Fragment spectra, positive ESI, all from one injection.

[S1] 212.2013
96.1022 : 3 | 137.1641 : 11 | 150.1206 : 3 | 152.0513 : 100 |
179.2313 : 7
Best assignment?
Best ion formula, uncertain: C13H26NO+. Some main peaks are unassigned, so the spectrum may be mixed. Elutes at 1603 s.

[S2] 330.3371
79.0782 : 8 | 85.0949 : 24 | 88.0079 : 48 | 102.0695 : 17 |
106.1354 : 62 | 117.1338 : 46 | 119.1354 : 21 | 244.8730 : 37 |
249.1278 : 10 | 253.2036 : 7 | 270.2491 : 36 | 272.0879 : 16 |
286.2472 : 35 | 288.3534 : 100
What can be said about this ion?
Best ion formula, uncertain: C20H44NO2+. Some main peaks are unassigned, so the spectrum may be mixed. Elutes at 1606 s.

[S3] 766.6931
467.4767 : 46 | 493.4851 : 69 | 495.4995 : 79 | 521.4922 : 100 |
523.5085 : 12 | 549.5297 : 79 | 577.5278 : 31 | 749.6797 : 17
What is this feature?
Best ion formula, uncertain: C47H92NO6+. This scan alone may not settle the call. Elutes at 1606 s.

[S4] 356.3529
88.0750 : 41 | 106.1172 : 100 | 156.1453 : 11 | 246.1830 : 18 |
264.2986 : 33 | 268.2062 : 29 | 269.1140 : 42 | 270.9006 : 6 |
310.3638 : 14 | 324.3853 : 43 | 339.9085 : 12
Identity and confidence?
Likely formula C22H45NO2 ([M+H]+, ion C22H46NO2+). Elutes at 1608 s.

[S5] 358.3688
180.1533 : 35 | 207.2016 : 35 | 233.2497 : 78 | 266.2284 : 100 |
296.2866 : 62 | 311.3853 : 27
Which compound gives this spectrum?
Best ion formula, uncertain: C22H48NO2+. Elutes at 1612 s.

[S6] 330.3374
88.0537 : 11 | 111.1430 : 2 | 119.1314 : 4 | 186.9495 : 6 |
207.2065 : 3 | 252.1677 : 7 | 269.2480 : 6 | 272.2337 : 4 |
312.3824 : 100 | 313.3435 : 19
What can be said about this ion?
Best ion formula, uncertain: C20H44NO2+. Some main peaks are unassigned, so the spectrum may be mixed. Elutes at 1614 s.

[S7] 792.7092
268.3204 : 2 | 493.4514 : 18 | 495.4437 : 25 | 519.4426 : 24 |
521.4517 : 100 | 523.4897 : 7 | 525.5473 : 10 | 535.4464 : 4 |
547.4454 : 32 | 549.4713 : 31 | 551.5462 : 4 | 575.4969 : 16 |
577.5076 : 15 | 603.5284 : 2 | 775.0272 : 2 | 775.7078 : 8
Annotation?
The ion is C49H94NO6+. Elutes at 1615 s.

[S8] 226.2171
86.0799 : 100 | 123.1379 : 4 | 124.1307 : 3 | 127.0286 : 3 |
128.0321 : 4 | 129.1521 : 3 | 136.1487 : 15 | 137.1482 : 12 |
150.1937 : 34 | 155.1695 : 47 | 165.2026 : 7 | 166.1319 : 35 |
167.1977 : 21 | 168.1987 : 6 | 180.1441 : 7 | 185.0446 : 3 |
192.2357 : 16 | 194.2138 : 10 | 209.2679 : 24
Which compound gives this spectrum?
Best ion formula, uncertain: C14H28NO+. This scan alone may not settle the call. Some main peaks are unassigned, so the spectrum may be mixed. Elutes at 1615 s.

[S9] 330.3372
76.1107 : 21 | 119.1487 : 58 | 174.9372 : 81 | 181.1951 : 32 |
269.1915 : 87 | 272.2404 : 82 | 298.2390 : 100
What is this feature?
The ion is C20H44NO2+. Some main peaks are unassigned, so the spectrum may be mixed. Elutes at 1623 s.

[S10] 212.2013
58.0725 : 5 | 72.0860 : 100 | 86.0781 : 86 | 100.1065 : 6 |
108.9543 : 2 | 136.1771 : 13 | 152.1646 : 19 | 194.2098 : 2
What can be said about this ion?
Best ion formula, uncertain: C13H26NO+. Some main peaks are unassigned, so the spectrum may be mixed. Elutes at 1624 s.

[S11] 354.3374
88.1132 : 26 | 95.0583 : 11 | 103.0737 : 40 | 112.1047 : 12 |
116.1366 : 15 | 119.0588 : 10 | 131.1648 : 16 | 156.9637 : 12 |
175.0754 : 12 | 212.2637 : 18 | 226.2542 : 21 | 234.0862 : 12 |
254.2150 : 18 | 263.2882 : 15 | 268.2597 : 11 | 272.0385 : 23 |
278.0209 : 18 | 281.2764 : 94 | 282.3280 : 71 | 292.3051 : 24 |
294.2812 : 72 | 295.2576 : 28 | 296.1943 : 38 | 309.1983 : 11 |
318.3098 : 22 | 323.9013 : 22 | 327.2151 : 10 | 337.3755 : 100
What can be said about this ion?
Best ion formula, uncertain: C22H44NO2+. Some main peaks are unassigned, so the spectrum may be mixed. Elutes at 1629 s.

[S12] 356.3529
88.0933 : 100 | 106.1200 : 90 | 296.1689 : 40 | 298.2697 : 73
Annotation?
The ion is C22H46NO2+. Some main peaks are unassigned, so the spectrum may be mixed. Elutes at 1634 s.

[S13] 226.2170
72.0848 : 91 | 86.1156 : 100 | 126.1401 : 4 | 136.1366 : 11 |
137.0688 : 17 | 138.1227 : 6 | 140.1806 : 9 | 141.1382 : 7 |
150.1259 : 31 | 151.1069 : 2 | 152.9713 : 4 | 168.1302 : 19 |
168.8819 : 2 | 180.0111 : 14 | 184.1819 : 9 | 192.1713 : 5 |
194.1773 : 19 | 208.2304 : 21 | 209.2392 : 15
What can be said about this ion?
Best ion formula, uncertain: C14H28NO+. This scan alone may not settle the call. Some main peaks are unassigned, so the spectrum may be mixed. Elutes at 1635 s.

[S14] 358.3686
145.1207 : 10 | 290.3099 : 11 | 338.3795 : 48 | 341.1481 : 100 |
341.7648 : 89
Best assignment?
The ion is C22H48NO2+. Elutes at 1638 s.

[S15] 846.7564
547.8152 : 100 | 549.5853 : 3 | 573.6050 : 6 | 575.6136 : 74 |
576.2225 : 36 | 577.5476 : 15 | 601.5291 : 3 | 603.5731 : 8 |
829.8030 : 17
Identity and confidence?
Best ion formula, uncertain: C53H100NO6+. Some main peaks are unassigned, so the spectrum may be mixed. Elutes at 1639 s.

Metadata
Species: Homo sapiens
Mass spectrometer: LTQ Orbitrap Velos
Sample metadata: treatment: viral protein ORF3a plasmid; material: cells; time: 48 h; strain: HEK293T
Study: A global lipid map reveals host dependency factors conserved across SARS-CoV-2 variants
